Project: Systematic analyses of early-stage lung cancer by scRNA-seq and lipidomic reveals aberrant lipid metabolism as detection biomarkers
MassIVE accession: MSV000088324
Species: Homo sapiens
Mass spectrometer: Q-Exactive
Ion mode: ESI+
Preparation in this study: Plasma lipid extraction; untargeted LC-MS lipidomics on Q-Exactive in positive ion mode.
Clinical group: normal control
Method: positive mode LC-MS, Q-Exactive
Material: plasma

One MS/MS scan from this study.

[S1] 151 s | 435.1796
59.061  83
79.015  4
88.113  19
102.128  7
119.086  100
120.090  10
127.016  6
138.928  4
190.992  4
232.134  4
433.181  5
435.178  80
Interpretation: Best ion formula, uncertain: C24H28NaO6+. Another ion of the same compound would help confirm this.
